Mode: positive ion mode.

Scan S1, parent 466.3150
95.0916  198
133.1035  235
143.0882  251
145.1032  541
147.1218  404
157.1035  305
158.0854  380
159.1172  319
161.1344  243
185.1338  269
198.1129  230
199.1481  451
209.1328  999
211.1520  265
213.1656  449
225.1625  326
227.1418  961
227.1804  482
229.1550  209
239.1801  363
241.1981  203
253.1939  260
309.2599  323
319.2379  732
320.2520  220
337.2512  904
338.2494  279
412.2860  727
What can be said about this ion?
Ion formula C26H44NO6+; adduct and structure open. Another ion of the same compound would help confirm this. Retention 4.9 min.

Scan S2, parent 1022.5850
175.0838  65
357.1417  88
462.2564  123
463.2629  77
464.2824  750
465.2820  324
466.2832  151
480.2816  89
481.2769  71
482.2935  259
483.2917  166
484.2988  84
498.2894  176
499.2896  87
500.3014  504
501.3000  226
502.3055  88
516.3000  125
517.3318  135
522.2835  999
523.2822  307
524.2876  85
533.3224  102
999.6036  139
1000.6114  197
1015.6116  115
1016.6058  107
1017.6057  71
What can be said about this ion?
Best ion formula, uncertain: C52H90N2NaO12S2+. What was isolated is the M+1 isotope of that ion. Retention 5.2 min.

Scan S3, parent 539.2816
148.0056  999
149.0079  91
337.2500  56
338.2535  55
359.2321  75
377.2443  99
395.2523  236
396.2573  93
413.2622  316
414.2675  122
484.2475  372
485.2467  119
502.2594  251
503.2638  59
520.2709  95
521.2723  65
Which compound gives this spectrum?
Likely Taurocholic acid, CC(CCC(=O)NCCS(=O)(=O)O)C1CCC2C3C(O)CC4CC(O)CCC4(C)C3CC(O)C12C or a close isomer (C26H45NO7S, [M+Na]+). What was isolated is the M+1 isotope of that ion. Retention 4.8 min.

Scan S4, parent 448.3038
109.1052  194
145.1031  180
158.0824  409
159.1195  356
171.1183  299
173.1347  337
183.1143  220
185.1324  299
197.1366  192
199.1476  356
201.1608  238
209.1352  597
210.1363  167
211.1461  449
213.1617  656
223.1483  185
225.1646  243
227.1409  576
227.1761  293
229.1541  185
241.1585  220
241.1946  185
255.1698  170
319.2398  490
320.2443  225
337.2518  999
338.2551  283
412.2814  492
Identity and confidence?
Ion formula C26H42NO5+; adduct and structure open. Another ion of the same compound would help confirm this. Retention 5.0 min.

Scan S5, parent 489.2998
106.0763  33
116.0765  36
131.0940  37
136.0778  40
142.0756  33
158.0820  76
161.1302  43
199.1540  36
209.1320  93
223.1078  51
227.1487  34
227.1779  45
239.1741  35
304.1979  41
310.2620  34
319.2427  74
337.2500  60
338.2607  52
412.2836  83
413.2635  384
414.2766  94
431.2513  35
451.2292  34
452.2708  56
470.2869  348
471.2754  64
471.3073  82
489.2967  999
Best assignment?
Best ion formula, uncertain: C26H43NNaO6+. What was isolated is the M+1 isotope of that ion. Retention 5.0 min.

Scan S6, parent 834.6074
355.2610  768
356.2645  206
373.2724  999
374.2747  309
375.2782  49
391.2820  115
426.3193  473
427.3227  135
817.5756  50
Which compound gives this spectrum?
Ion formula C48H84NO10+; adduct and structure open. Retention 5.4 min.

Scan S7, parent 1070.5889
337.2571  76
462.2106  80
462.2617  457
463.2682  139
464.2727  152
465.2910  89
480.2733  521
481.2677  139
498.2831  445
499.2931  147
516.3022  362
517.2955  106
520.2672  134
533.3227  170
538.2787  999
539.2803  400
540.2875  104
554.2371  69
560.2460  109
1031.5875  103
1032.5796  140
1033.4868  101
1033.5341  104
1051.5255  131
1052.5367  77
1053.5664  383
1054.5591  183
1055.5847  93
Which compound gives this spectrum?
Best ion formula, uncertain: C52H93N3NaO14S2+. Another ion of the same compound would help confirm this. Retention 4.8 min.

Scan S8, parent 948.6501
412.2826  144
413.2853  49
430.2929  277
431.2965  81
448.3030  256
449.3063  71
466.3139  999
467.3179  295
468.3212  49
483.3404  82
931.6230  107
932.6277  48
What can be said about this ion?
Tentatively glycocholic acid, CC(CCC(=O)NCC(=O)O)C1CCC2C3C(O)CC4CC(O)CCC4(C)C3CC(O)C12C (C26H43NO6, [2M+NH4]+). Another ion of the same compound would help confirm this. Retention 4.9 min.
Peak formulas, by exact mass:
412.2826: C23H40O6+•
931.6230: C52H87N2O12+ loss of NH3

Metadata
Species: Mus musculus
Acquired on: maXis 4G
Study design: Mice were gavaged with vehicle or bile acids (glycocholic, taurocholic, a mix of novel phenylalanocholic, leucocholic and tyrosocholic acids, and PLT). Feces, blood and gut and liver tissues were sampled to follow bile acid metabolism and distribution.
Extract: methanol-water (7:3)
Treatment: glycocholic acid gavage
Material: duodenum
Project: Bile acids gavage experiment
Repository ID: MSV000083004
